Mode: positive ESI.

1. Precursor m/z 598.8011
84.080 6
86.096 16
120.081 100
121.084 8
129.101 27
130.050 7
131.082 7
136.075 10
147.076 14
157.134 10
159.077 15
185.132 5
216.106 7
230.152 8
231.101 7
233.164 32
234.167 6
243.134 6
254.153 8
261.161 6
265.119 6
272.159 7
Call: Small ions: 157.134 C8H17N2O+, 147.076 C5H11N2O3+, 130.050 C5H8NO3+, 120.081 C8H10N+, 86.096 C5H12N+, 84.080 C5H10N+. Often a marker: 120.081 (phenylalanine immonium), 86.096 (leucine or isoleucine immonium); isomers are possible. Formula: undetermined. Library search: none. RT 4.2 min.

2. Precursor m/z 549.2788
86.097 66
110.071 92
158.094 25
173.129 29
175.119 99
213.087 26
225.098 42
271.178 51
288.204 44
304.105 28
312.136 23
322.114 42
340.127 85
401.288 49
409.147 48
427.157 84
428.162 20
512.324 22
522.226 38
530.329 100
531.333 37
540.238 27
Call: Small ions: 110.071 C5H8N3+, 86.097 C5H12N+. Often a marker: 110.071 (histidine immonium), 86.097 (leucine or isoleucine immonium); isomers are possible. Formula: undetermined. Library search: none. RT 4.2 min.

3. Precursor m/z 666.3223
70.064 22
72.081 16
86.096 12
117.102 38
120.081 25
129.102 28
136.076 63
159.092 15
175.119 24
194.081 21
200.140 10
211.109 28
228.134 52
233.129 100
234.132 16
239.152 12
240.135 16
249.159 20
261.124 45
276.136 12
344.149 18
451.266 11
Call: Small ions: 159.092 C10H11N2+, 136.076 C8H10NO+, 120.081 C8H10N+, 117.102 C5H13N2O+, 86.096 C5H12N+, 72.081 C4H10N+, 70.064 C4H8N+. Often a marker: 159.092 (tryptophan immonium), 136.076 (tyrosine immonium), 120.081 (phenylalanine immonium); isomers are possible. Formula: undetermined. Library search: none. RT 4.2 min.

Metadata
Sample origin: Homo sapiens
Instrument: maXis
Clinical group: HIV infection
Material: blood plasma
Extract: ethanol-water (9:1)
Method: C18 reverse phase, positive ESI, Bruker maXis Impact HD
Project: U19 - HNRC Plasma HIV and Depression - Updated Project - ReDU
Keywords: HNRC, Plasma, HIV, Depression
